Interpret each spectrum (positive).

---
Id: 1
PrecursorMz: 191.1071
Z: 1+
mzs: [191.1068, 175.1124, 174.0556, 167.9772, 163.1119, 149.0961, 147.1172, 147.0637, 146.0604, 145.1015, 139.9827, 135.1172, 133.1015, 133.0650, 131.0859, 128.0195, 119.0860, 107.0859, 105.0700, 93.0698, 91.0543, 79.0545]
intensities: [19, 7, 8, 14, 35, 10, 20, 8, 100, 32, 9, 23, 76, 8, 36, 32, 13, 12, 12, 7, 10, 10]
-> The ion is C12H15O2+. (p = 0.99). Retention 157 s.
Assigned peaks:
  79.0545 = C6H7+
  91.0543 = C7H7+
  93.0698 = C7H9+
  105.0700 = C8H9+
  107.0859 = C8H11+
  119.0860 = C9H11+
  131.0859 = C10H11+
  133.0650 = C9H9O+
  133.1015 = C10H13+
  135.1172 = C10H15+
  145.1015 = C11H13+
  147.1172 = C11H15+
  149.0961 = C10H13O+
  163.1119 = C11H15O+
  191.1068 = precursor

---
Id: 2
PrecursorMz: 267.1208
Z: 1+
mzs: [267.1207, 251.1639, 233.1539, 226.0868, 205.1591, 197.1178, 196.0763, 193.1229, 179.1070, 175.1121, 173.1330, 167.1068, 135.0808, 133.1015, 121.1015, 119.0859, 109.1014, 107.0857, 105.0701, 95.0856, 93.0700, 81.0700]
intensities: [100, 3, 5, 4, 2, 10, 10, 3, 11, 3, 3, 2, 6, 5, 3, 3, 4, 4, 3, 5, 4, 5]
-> Fragments with one fitting formula: 121.1015 C9H13+, 109.1014 C8H13+, 107.0857 C8H11+, 105.0701 C8H9+, 95.0856 C7H11+, 93.0700 C7H9+, 81.0700 C6H9+. Formula: undetermined. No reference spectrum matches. Retention 154 s.

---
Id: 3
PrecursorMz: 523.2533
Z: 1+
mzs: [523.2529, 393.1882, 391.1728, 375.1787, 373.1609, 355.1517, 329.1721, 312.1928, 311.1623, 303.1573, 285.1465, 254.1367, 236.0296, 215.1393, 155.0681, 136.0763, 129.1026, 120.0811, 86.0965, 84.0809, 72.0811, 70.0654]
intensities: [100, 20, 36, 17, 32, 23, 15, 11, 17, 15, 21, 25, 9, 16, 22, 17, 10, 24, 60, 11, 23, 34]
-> Fragments with one fitting formula: 136.0763 C8H10NO+, 129.1026 C6H13N2O+, 120.0811 C8H10N+, 86.0965 C5H12N+, 84.0809 C5H10N+, 72.0811 C4H10N+, 70.0654 C4H8N+. Often a marker: 136.0763 (tyrosine immonium), 120.0811 (phenylalanine immonium), 86.0965 (leucine or isoleucine immonium); isomers are possible. Formula: undetermined. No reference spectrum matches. Retention 151 s.

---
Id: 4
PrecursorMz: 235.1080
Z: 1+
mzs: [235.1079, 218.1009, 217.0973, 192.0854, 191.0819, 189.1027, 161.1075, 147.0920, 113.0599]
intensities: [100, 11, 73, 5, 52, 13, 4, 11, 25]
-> [M+H]+ of C12H14N2O3; best candidate, uncertain: 4-(2-hydroxyethyl)-6,7-dimethyl-1H-quinoxaline-2,3-dione, Cc1cc2[nH]c(=O)c(=O)n(CCO)c2cc1C. (p = 0.55). Retention 165 s.
Assigned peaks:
  113.0599 = C6H9O2+
  147.0920 = C9H11N2+
  161.1075 = C10H13N2+
  189.1027 = C11H13N2O+
  191.0819 = C10H11N2O2+
  217.0973 = C12H13N2O2+
  235.1079 = precursor
Structure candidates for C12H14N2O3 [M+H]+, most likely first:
  4-(2-hydroxyethyl)-6,7-dimethyl-1H-quinoxaline-2,3-dione, Cc1cc2[nH]c(=O)c(=O)n(CCO)c2cc1C 55%
  something else 45%

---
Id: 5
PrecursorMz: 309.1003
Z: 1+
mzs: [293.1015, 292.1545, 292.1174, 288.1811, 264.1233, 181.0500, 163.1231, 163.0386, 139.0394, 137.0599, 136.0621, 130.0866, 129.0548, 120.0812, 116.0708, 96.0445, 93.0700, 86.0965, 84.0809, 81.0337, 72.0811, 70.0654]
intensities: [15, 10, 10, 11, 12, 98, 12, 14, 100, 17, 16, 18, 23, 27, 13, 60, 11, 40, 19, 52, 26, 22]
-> Fragments with one fitting formula: 163.1231 C10H15N2+, 139.0394 C7H7O3+, 137.0599 C8H9O2+, 130.0866 C6H12NO2+, 129.0548 C6H9O3+, 120.0812 C8H10N+, 116.0708 C5H10NO2+, 96.0445 C5H6NO+, 93.0700 C7H9+, 86.0965 C5H12N+, 84.0809 C5H10N+, 81.0337 C5H5O+, 72.0811 C4H10N+, 70.0654 C4H8N+. Often a marker: 120.0812 (phenylalanine immonium), 86.0965 (leucine or isoleucine immonium), 84.0809 (lysine or pipecolate immonium); isomers are possible. Ranked ion formulas (unconfirmed): C15H18ClN2O3+ (82% of fragment height). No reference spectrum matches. Retention 148 s.

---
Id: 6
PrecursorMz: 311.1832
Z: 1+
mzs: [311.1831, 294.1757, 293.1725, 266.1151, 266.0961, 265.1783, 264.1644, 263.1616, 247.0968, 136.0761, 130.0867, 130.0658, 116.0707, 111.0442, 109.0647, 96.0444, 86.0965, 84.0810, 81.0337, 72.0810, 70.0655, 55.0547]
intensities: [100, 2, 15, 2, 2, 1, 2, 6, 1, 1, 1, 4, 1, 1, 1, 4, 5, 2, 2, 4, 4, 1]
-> Mass differences fit H2O to 293.1725. Fragments with one fitting formula: 136.0761 C8H10NO+, 130.0867 C6H12NO2+, 130.0658 C9H8N+, 116.0707 C5H10NO2+, 111.0442 C6H7O2+, 109.0647 C7H9O+, 96.0444 C5H6NO+, 86.0965 C5H12N+, 84.0810 C5H10N+, 81.0337 C5H5O+, 72.0810 C4H10N+, 70.0655 C4H8N+, 55.0547 C4H7+. Often a marker: 130.0658 (indole methylene), 86.0965 (leucine or isoleucine immonium), 70.0655 (proline immonium); isomers are possible. Formula: undetermined. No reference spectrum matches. Retention 152 s.

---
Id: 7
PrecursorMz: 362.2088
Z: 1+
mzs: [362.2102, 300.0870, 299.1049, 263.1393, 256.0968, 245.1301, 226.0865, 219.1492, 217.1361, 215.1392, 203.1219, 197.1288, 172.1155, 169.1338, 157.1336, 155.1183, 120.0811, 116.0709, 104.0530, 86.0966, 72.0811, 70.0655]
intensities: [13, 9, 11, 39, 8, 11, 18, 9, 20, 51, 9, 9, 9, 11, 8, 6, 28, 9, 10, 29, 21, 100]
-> C19H28N3O4+; most likely C19H27N3O4 as [M+H]+. No structure assigned. (p = 0.78). Retention 154 s.
Assigned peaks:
  70.0655 = C4H8N+
  72.0811 = C4H10N+
  86.0966 = C5H12N+
  116.0709 = C5H10NO2+
  120.0811 = C8H10N+
  155.1183 = C8H15N2O+
  157.1336 = C8H17N2O+
  169.1338 = C9H17N2O+
  197.1288 = C10H17N2O2+
  215.1392 = C10H19N2O3+
  219.1492 = C13H19N2O+
  263.1393 = C14H19N2O3+
  362.2102 = precursor
Structure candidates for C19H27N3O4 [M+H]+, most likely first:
  Pro-Phe-Val, CC(C)C(NC(=O)C(Cc1ccccc1)NC(=O)C1CCCN1)C(=O)O 9%
  Phe-Pro-Val, CC(C)C(NC(=O)C1CCCN1C(=O)C(N)Cc1ccccc1)C(=O)O 3%
  something else 88%

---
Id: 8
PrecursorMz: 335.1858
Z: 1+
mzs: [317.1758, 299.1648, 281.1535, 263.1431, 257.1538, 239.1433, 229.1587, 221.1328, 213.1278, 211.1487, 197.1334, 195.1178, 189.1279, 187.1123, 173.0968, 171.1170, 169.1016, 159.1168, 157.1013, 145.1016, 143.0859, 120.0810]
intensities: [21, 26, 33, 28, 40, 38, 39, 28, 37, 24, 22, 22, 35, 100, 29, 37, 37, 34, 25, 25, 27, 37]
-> Mass differences fit H2O to 317.1758, 2 H2O to 299.1648, 3 H2O to 281.1535, C6H10O4 to 189.1279. Fragments with one fitting formula: 171.1170 C13H15+, 169.1016 C13H13+, 159.1168 C12H15+, 157.1013 C12H13+, 145.1016 C11H13+, 143.0859 C11H11+, 120.0810 C8H10N+. Often a marker: 120.0810 (phenylalanine immonium); isomers are possible. Formula: undetermined. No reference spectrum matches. Retention 144 s.

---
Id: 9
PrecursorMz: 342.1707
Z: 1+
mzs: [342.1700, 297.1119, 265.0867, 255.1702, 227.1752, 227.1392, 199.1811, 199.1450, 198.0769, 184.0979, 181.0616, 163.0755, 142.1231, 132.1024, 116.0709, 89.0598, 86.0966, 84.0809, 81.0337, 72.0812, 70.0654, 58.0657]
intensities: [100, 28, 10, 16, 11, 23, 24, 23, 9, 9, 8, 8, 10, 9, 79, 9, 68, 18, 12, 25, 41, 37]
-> C20H24NO4+; most likely C20H24NO4 as [M]+. No structure assigned. (p = 0.82). Retention 148 s.
Assigned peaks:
  58.0657 = C3H8N+
  70.0654 = C4H8N+
  72.0812 = C4H10N+
  81.0337 = C5H5O+
  84.0809 = C5H10N+
  86.0966 = C5H12N+
  116.0709 = C5H10NO2+
  132.1024 = C6H14NO2+
  142.1231 = C8H16NO+
  163.0755 = C10H11O2+
  184.0979 = C9H14NO3+
  198.0769 = C9H12NO4+
  265.0867 = C17H13O3+
  297.1119 = C18H17O4+
  342.1700 = precursor
Structure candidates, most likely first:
  Magnoflorine, COc1cc2c3c(c1[O-])-c1c(ccc(OC)c1O)CC3[N+](C)(C)CC2 as [M]+ 11%
  COc1cc2c(cc1O)CC1c3c(cc(O)c(OC)c3-2)CC[N+]1(C)C as [M]+ 7%
  CCN1CCc2cc(OC)c(O)c3c2C1Cc1cc(O)c(OC)cc1-3 as [M+H]+ 6%
  COc1ccc2c(c1O)-c1c(OC)c(O)cc3c1C(C2)[N+](C)(C)CC3 as [M]+ 5%
  COc1cc2c3c(c1O)-c1c(ccc(O)c1OC)CC3[N+](C)(C)CC2 as [M]+ 4%
  something else 67%

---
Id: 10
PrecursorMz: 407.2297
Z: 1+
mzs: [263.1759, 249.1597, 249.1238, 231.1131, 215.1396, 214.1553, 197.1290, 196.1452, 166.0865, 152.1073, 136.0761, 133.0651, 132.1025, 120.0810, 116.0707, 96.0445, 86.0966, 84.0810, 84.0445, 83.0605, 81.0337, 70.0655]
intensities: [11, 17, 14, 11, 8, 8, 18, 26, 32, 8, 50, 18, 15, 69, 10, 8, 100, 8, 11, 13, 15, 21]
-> [M+H]+ of C20H30N4O5; a weak lead is Gln-Leu-Phe, CC(C)CC(NC(=O)C(N)CCC(N)=O)C(=O)NC(Cc1ccccc1)C(=O)O or something close to it. Class: Polypeptides. (p = 0.52). Retention 165 s.
Assigned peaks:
  70.0655 = C4H8N+
  81.0337 = C5H5O+
  83.0605 = C4H7N2+
  84.0445 = C4H6NO+
  84.0810 = C5H10N+
  86.0966 = C5H12N+
  96.0445 = C5H6NO+
  116.0707 = C5H10NO2+
  120.0810 = C8H10N+
  132.1025 = C6H14NO2+
  133.0651 = C9H9O+
  136.0761 = C8H10NO+
  152.1073 = C9H14NO+
  166.0865 = C9H12NO2+
  196.1452 = C10H18N3O+
  197.1290 = C10H17N2O2+
  214.1553 = C10H20N3O2+
  215.1396 = C10H19N2O3+
  231.1131 = C13H15N2O2+
  249.1238 = C13H17N2O3+
  249.1597 = C14H21N2O2+
  263.1759 = C15H23N2O2+

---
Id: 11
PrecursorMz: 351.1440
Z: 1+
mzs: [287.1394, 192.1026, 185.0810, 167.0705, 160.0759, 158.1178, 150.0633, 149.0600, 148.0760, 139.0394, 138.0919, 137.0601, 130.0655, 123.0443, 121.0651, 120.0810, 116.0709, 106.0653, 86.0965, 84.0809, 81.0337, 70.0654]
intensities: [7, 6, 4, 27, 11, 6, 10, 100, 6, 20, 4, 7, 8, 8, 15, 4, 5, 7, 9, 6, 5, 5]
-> Ion formula probably C18H23O7+. (p = 0.63). Retention 158 s.
Assigned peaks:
  81.0337 = C5H5O+
  121.0651 = C8H9O+
  123.0443 = C7H7O2+
  137.0601 = C8H9O2+
  139.0394 = C7H7O3+
  149.0600 = C9H9O2+
  167.0705 = C9H11O3+
  185.0810 = C9H13O4+

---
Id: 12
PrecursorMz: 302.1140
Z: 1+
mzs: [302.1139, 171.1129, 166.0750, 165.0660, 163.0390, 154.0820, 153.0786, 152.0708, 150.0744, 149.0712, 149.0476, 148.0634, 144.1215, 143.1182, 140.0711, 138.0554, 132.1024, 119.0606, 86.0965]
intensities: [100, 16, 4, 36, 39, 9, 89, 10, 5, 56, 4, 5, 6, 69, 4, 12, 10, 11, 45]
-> [M+H]+ of C15H15N3O4; best candidate, uncertain: Cc1ncc(CO)c(C=NNc2ccc(C(=O)O)cc2)c1O. (p = 0.51). Retention 158 s.
Assigned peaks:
  119.0606 = C7H7N2+
  138.0554 = C7H8NO2+
  140.0711 = C7H10NO2+
  149.0712 = C8H9N2O+
  152.0708 = C8H10NO2+
  153.0786 = C8H11NO2+•
  163.0390 = C9H7O3+
  165.0660 = C8H9N2O2+
  302.1139 = precursor
Structure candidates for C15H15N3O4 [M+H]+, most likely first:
  Cc1ncc(CO)c(C=NNc2ccc(C(=O)O)cc2)c1O 51%
  Cc1ncc(CO)c(C=NN=Cc2ccc(O)c(O)c2)c1O 8%
  something else 41%

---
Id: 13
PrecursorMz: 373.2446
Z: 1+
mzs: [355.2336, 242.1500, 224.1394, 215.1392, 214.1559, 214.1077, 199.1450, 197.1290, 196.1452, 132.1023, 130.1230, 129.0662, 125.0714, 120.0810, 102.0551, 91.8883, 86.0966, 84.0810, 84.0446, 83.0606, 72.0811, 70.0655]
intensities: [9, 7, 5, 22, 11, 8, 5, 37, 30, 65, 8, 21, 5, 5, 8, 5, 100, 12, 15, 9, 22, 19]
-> [M+H]+ of C17H32N4O5; a weak lead is Gln-Leu-Ile, CCC(C)C(NC(=O)C(CC(C)C)NC(=O)C(N)CCC(N)=O)C(=O)O or something close to it. (p = 0.52). Retention 147 s.
Assigned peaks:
  70.0655 = C4H8N+
  72.0811 = C4H10N+
  83.0606 = C4H7N2+
  84.0446 = C4H6NO+
  84.0810 = C5H10N+
  86.0966 = C5H12N+
  102.0551 = C4H8NO2+
  120.0810 = C8H10N+
  125.0714 = C6H9N2O+
  129.0662 = C5H9N2O2+
  130.1230 = C7H16NO+
  132.1023 = C6H14NO2+
  196.1452 = C10H18N3O+
  197.1290 = C10H17N2O2+
  199.1450 = C10H19N2O2+
  214.1077 = C10H16NO4+
  214.1559 = C10H20N3O2+
  215.1392 = C10H19N2O3+
  224.1394 = C11H18N3O2+
  242.1500 = C11H20N3O3+
Structure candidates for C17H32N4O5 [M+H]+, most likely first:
  Gln-Ile-Leu, CCC(C)C(NC(=O)C(N)CCC(N)=O)C(=O)NC(CC(C)C)C(=O)O 8%
  Gln-Leu-Ile, CCC(C)C(NC(=O)C(CC(C)C)NC(=O)C(N)CCC(N)=O)C(=O)O 5%
  Gln-Leu-Leu, CC(C)CC(NC(=O)C(CC(C)C)NC(=O)C(N)CCC(N)=O)C(=O)O 5%
  something else 82%

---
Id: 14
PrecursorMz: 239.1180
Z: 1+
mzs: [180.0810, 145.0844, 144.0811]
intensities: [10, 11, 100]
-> Ion formula probably C15H15N2O+. (p = 0.62). Retention 149 s.
Assigned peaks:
  144.0811 = C10H10N+
  180.0810 = C13H10N+
Structure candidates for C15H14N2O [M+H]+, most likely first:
  O=c1ccccn1CCc1c[nH]c2ccccc12 (in silico) 11%
  1-[2-(1H-indol-3-yl)ethyl]pyrrole-2-carbaldehyde, O=Cc1cccn1CCc1c[nH]c2ccccc12 5%
  something else 84%

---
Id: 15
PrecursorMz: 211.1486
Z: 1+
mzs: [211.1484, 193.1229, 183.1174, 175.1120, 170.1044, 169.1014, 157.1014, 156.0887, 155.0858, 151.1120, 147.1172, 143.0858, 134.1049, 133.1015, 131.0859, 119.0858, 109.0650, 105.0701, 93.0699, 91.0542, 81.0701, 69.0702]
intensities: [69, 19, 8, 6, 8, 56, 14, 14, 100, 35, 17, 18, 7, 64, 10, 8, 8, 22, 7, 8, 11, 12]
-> The ion is C16H19+. This scan alone may not settle the call. (p = 0.96). Retention 146 s.
Assigned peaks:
  69.0702 = C5H9+
  81.0701 = C6H9+
  91.0542 = C7H7+
  93.0699 = C7H9+
  105.0701 = C8H9+
  119.0858 = C9H11+
  131.0859 = C10H11+
  133.1015 = C10H13+
  143.0858 = C11H11+
  147.1172 = C11H15+
  155.0858 = C12H11+
  157.1014 = C12H13+
  169.1014 = C13H13+
  183.1174 = C14H15+
  211.1484 = precursor
Structure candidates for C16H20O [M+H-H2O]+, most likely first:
  13-methyl-4,4-bisnor-8,11,13-podocarpatrien-3-one, Cc1ccc2c(c1)CCC1CC(=O)CCC21C 10%
  something else 90%

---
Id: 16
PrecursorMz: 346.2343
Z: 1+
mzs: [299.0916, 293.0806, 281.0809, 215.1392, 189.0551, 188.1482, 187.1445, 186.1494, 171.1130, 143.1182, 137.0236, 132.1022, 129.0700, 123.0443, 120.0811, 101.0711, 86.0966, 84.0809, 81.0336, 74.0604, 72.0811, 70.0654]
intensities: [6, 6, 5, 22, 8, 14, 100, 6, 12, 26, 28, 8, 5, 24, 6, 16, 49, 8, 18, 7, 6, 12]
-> C16H32N3O5+; most likely C16H31N3O5 as [M+H]+. No structure assigned. This scan alone may not settle the call. (p = 0.82). Retention 151 s.
Assigned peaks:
  70.0654 = C4H8N+
  72.0811 = C4H10N+
  74.0604 = C3H8NO+
  81.0336 = C5H5O+
  84.0809 = C5H10N+
  86.0966 = C5H12N+
  101.0711 = C4H9N2O+
  120.0811 = C8H10N+
  123.0443 = C7H7O2+
  129.0700 = C10H9+
  132.1022 = C6H14NO2+
  137.0236 = C7H5O3+
  143.1182 = C7H15N2O+
  171.1130 = C8H15N2O2+
  186.1494 = C10H20NO2+
  187.1445 = C9H19N2O2+
  189.0551 = C11H9O3+
  215.1392 = C10H19N2O3+

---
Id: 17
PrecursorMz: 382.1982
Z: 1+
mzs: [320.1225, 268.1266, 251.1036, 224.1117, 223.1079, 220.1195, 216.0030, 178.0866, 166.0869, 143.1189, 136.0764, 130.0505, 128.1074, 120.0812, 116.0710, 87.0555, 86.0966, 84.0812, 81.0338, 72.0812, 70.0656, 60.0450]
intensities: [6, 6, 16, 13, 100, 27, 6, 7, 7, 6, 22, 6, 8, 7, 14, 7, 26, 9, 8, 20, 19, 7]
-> [M+H]+ of C18H27N3O6; a weak lead is Ser-Tyr-Ile, CCC(C)C(NC(=O)C(Cc1ccc(O)cc1)NC(=O)C(N)CO)C(=O)O or something close to it. (p = 0.51). Retention 146 s.
Assigned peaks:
  60.0450 = C2H6NO+
  70.0656 = C4H8N+
  72.0812 = C4H10N+
  81.0338 = C5H5O+
  84.0812 = C5H10N+
  86.0966 = C5H12N+
  87.0555 = C3H7N2O+
  116.0710 = C5H10NO2+
  120.0812 = C8H10N+
  128.1074 = C7H14NO+
  130.0505 = C5H8NO3+
  136.0764 = C8H10NO+
  143.1189 = C7H15N2O+
  166.0869 = C9H12NO2+
  178.0866 = C10H12NO2+
  223.1079 = C11H15N2O3+
  251.1036 = C12H15N2O4+
Structure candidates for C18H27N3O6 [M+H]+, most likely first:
  Ser-Tyr-Ile, CCC(C)C(NC(=O)C(Cc1ccc(O)cc1)NC(=O)C(N)CO)C(=O)O 17%
  Ser-Tyr-Leu, CC(C)CC(NC(=O)C(Cc1ccc(O)cc1)NC(=O)C(N)CO)C(=O)O 13%
  something else 70%

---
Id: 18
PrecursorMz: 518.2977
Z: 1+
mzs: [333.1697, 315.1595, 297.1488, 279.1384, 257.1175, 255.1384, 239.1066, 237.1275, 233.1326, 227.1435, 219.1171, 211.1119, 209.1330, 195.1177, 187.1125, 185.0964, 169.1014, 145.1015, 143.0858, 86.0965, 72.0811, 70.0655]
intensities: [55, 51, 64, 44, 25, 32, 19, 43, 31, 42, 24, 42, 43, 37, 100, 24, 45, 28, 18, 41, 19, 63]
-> Fragments with one fitting formula: 169.1014 C13H13+, 145.1015 C11H13+, 143.0858 C11H11+, 86.0965 C5H12N+, 72.0811 C4H10N+, 70.0655 C4H8N+. Often a marker: 86.0965 (leucine or isoleucine immonium), 70.0655 (proline immonium); isomers are possible. Formula: undetermined. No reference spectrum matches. Retention 149 s.

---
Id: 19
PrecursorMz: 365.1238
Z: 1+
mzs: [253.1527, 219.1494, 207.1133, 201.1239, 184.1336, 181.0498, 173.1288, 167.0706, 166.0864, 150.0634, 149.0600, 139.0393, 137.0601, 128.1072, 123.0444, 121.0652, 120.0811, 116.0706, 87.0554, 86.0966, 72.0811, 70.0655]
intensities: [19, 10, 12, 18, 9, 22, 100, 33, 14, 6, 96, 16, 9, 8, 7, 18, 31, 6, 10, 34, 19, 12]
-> Fragments with one fitting formula: 173.1288 C8H17N2O2+, 167.0706 C9H11O3+, 139.0393 C7H7O3+, 137.0601 C8H9O2+, 128.1072 C7H14NO+, 123.0444 C7H7O2+, 121.0652 C8H9O+, 120.0811 C8H10N+, 116.0706 C5H10NO2+, 87.0554 C3H7N2O+, 86.0966 C5H12N+, 72.0811 C4H10N+, 70.0655 C4H8N+. Often a marker: 120.0811 (phenylalanine immonium), 86.0966 (leucine or isoleucine immonium); isomers are possible. Formula: undetermined. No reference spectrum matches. Retention 162 s.

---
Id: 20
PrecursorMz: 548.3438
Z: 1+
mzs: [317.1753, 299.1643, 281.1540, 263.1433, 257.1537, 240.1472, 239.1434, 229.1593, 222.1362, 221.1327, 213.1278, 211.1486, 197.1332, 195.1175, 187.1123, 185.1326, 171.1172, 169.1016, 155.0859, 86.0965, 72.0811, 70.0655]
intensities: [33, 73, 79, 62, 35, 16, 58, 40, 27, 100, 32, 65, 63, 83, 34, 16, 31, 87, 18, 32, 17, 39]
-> Ranked ion formulas (unconfirmed): C27H50NO10+ (92% of fragment height). If C27H50NO10+: fragment formulas: 299.1643 C19H23O3+, 281.1540 C19H21O2+, 263.1433 C19H19O+, 257.1537 C17H21O2+, 239.1434 C17H19O+, 229.1593 C16H21O+, 221.1327 C17H17+, 213.1278 C15H17O+, 211.1486 C16H19+, 197.1332 C15H17+, 195.1175 C15H15+, 187.1123 C13H15O+, 185.1326 C14H17+, 171.1172 C13H15+, 169.1016 C13H13+, 155.0859 C12H11+. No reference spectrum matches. Retention 147 s.

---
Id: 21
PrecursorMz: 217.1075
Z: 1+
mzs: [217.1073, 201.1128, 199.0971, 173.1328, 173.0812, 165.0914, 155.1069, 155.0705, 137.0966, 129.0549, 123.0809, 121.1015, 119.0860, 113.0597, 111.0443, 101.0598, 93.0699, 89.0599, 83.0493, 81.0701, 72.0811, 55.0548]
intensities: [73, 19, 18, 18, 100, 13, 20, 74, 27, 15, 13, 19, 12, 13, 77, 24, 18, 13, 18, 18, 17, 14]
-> Ion formula probably C10H17O5+. This scan alone may not settle the call. (p = 0.82). Retention 162 s.
Assigned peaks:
  55.0548 = C4H7+
  81.0701 = C6H9+
  83.0493 = C5H7O+
  89.0599 = C4H9O2+
  93.0699 = C7H9+
  101.0598 = C5H9O2+
  111.0443 = C6H7O2+
  113.0597 = C6H9O2+
  119.0860 = C9H11+
  121.1015 = C9H13+
  123.0809 = C8H11O+
  129.0549 = C6H9O3+
  137.0966 = C9H13O+
  155.0705 = C8H11O3+
  155.1069 = C9H15O2+
  173.0812 = C8H13O4+
  199.0971 = C10H15O4+
  217.1073 = precursor

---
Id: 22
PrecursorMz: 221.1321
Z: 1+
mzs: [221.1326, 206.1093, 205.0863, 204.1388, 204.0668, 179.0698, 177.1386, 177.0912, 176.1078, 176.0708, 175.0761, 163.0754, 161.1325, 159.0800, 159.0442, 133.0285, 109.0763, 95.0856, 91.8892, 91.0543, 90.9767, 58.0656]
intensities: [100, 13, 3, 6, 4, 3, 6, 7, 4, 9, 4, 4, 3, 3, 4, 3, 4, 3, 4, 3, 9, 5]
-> Fragments with one fitting formula: 91.0543 C7H7+, 58.0656 C3H8N+. Often a marker: 91.0543 (benzyl or tropylium); isomers are possible. Formula: undetermined. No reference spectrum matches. Retention 146 s.
